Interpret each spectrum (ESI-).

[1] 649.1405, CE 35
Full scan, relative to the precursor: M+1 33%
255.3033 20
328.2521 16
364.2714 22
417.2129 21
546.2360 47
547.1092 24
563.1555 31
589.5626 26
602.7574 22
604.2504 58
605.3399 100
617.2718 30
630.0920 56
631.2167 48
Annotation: Best ion formula, uncertain: C29H29O17-. Much of the strong signal is not assigned to this ion. RT 3494 s.

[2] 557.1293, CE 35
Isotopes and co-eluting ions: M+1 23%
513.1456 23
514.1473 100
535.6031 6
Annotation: Best ion formula, uncertain: C27H25O13-. This scan alone may not settle the call. Much of the strong signal is not assigned to this ion. RT 3474 s.

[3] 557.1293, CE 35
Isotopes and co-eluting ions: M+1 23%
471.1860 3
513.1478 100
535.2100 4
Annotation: Best ion formula, uncertain: C27H25O13-. This scan alone may not settle the call. RT 3473 s.

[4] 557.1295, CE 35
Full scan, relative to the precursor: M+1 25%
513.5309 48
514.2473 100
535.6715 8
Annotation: Best ion formula, uncertain: C27H25O13-. This scan alone may not settle the call. Much of the strong signal is not assigned to this ion. RT 3471 s.

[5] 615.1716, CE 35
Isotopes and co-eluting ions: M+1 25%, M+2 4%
307.1871 10
325.1011 5
349.2552 4
425.1395 4
427.3094 19
451.2671 7
469.2845 27
471.1671 100 C25H27O9-
509.3373 5
513.2392 15
553.2573 12
571.2578 8
597.1312 4
Annotation: Ion C30H31O14-, likely [M-H]- of C30H32O14; structure open. This scan alone may not settle the call. Confidence 0.88. RT 3500 s.
Ranked candidates for C30H32O14 [M-H]-: CC(O)(CC(=O)O)CC(=O)OCC1OC(OC(=O)C=Cc2ccc(O)cc2)C(OC(=O)C=Cc2ccc(O)cc2)C(O)C1O (in silico), p=0.10 | something else, p=0.90

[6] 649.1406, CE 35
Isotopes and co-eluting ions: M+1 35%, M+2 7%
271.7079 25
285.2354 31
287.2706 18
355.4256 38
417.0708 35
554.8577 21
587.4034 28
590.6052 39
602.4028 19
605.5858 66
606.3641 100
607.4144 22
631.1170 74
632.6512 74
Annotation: Best ion formula, uncertain: C29H29O17-. Much of the strong signal is not assigned to this ion. RT 3484 s.

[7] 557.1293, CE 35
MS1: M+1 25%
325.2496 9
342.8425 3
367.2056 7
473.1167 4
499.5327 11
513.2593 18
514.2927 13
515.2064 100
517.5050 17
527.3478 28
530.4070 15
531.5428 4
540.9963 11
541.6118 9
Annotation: Best ion formula, uncertain: C27H25O13-. This scan alone may not settle the call. Much of the strong signal is not assigned to this ion. RT 3498 s.

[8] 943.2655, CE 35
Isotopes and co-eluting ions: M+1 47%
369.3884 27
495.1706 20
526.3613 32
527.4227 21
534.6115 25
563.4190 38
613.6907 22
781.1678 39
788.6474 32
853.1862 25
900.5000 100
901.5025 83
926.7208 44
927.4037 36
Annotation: Best ion formula, uncertain: C48H47O20-. Much of the strong signal is not assigned to this ion. RT 3472 s.

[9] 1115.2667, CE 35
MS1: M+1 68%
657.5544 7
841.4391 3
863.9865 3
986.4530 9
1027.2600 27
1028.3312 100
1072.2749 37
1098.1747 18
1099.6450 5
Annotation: Best ion formula, uncertain: C54H51O26-. This ion alone may not settle the call. Much of the strong signal is not assigned to this ion. RT 3480 s.

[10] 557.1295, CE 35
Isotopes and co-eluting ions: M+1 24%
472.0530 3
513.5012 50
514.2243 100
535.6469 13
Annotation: Best ion formula, uncertain: C27H25O13-. This scan alone may not settle the call. Much of the strong signal is not assigned to this ion. RT 3475 s.

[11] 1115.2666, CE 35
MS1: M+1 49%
567.3062 4
646.3361 3
791.5435 4
1027.2865 100 C52H51O22-
1070.4209 25
1071.3093 23
1085.6521 5
Annotation: Best ion formula, uncertain: C54H51O26-. This ion alone may not settle the call. Confidence 0.72. RT 3472 s.

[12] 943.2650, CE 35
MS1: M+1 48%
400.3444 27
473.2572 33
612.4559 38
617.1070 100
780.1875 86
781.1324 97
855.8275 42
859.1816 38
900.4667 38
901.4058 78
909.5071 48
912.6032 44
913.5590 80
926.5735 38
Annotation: Best ion formula, uncertain: C48H47O20-. This scan alone may not settle the call. Much of the strong signal is not assigned to this ion. RT 3473 s.

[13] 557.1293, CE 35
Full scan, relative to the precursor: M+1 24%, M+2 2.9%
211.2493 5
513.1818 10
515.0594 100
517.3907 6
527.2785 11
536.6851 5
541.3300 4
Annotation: Best ion formula, uncertain: C27H25O13-. This scan alone may not settle the call. Much of the strong signal is not assigned to this ion. RT 3501 s.

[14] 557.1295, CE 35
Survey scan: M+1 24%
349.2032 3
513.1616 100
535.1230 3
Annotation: Best ion formula, uncertain: C27H25O13-. This scan alone may not settle the call. Much of the strong signal is not assigned to this ion. RT 3475 s.

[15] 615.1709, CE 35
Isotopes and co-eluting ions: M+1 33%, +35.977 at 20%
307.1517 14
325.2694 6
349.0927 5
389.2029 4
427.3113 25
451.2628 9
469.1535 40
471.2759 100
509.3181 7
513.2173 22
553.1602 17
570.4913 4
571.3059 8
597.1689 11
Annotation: Composition C30H31O14-; not identified further. This scan alone may not settle the call. Much of the strong signal is not assigned to this ion. RT 3499 s.

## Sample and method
Listed for the study as a whole: Petroselinum crispum, blank sample
Instrument: LTQ-FT (Thermo Fisher Scientific)
This injection: tissue: shoot; cultivar: Paramount; organism: Petroselinum crispum; treatment: cultivation shelf grown, 34S labeled
Dataset: LC-MS analysis of parsley
Accession: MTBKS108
